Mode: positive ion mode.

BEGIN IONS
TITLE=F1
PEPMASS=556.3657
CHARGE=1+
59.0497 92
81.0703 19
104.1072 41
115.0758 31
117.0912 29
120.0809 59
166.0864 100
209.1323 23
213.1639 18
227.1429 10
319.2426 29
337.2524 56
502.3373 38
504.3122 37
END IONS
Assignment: Tentative formulas, best first: C33H50NO6+ (score 0.16, explains 91%). Fragments with one fitting formula: 120.0809 C8H10N+, 117.0912 C6H13O2+, 115.0758 C6H11O2+, 104.1072 C5H14NO+, 81.0703 C6H9+, 59.0497 C3H7O+. Often a marker: 120.0809 (phenylalanine immonium), 104.1072 (choline); isomers are possible. Observed at 2.4 min.

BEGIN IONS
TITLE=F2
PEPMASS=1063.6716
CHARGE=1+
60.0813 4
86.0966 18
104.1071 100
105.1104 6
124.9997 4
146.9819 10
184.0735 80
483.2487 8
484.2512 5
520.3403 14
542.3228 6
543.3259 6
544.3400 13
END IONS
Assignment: Fragments with one fitting formula: 104.1071 C5H14NO+, 86.0966 C5H12N+. Often a marker: 104.1071 (choline); isomers are possible. Observed at 2.5 min.

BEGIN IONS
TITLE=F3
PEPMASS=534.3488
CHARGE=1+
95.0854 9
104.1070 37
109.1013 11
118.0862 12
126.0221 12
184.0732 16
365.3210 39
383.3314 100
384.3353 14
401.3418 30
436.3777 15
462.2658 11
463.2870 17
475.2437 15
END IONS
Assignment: Fragments with one fitting formula: 118.0862 C5H12NO2+, 109.1013 C8H13+, 104.1070 C5H14NO+, 95.0854 C7H11+. Often a marker: 104.1070 (choline); isomers are possible. Observed at 2.4 min.

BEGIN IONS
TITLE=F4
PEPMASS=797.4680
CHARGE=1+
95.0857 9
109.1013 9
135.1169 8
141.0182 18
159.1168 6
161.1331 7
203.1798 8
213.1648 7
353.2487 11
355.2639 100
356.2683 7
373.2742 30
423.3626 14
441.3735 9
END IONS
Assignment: Tentative composition C42H69O14+. Observed at 2.3 min.
Annotated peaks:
441.3735: C30H49O2+
423.3626: C30H47O+
373.2742: C24H37O3+
355.2639: C24H35O2+
353.2487: C24H33O2+
213.1648: C16H21+
203.1798: C15H23+
161.1331: C12H17+
159.1168: C12H15+
141.0182: C6H5O4+
135.1169: C10H15+
109.1013: C8H13+
95.0857: C7H11+

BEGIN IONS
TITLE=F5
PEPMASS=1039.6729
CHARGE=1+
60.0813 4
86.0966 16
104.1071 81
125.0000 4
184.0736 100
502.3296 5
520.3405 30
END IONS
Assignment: Tentative composition C52H101N2O14P2+. Likely class: Glycerophospholipids. Observed at 2.5 min.
Annotated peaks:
502.3296: C26H49NO6P+
184.0736: C5H15NO4P+
125.0000: C2H6O4P+
104.1071: C5H14NO+
86.0966: C5H12N+

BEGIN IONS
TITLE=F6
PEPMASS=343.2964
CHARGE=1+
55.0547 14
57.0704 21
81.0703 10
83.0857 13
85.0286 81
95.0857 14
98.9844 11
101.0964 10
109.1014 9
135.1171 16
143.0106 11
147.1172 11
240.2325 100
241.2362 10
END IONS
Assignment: [M]+ of C19H39N2O3; probably Lauramidopropyl betaine, CCCCCCCCCCCC(=O)NCCC[N+](C)(C)CC(=O)[O-] or a near isomer. Likely class: Carboxylic acids and derivatives. Observed at 2.3 min.
Ranked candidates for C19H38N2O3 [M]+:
Lauramidopropyl betaine, CCCCCCCCCCCC(=O)NCCC[N+](C)(C)CC(=O)[O-], p=89%
not listed, p=11%
Annotated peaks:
240.2325: C15H30NO+
147.1172: C11H15+
135.1171: C10H15+
109.1014: C8H13+
101.0964: C6H13O+
95.0857: C7H11+
85.0286: C4H5O2+
83.0857: C6H11+
81.0703: C6H9+
57.0704: C4H9+
55.0547: C4H7+

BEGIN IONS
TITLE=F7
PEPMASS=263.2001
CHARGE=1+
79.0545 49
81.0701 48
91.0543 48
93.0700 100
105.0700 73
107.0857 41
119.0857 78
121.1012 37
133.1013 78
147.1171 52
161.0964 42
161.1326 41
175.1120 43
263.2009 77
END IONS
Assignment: Tentatively the lipid FA 17:3;O (C17H28O3, [M+H-H2O]+). Observed at 2.4 min.
Annotated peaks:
263.2009: precursor
175.1120: C12H15O+
161.1326: C12H17+
161.0964: C11H13O+
147.1171: C11H15+
133.1013: C10H13+
121.1012: C9H13+
119.0857: C9H11+
107.0857: C8H11+
105.0700: C8H9+
93.0700: C7H9+
91.0543: C7H7+
81.0701: C6H9+
79.0545: C6H7+

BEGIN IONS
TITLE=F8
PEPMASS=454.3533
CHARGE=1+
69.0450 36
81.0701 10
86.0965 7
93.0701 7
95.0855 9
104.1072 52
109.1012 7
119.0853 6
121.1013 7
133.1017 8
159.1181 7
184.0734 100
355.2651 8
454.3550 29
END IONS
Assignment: Fragments with one fitting formula: 133.1017 C10H13+, 121.1013 C9H13+, 119.0853 C9H11+, 109.1012 C8H13+, 104.1072 C5H14NO+, 95.0855 C7H11+, 93.0701 C7H9+, 86.0965 C5H12N+, 81.0701 C6H9+, 69.0450 C3H5N2+. Often a marker: 104.1072 (choline); isomers are possible. Observed at 2.3 min.
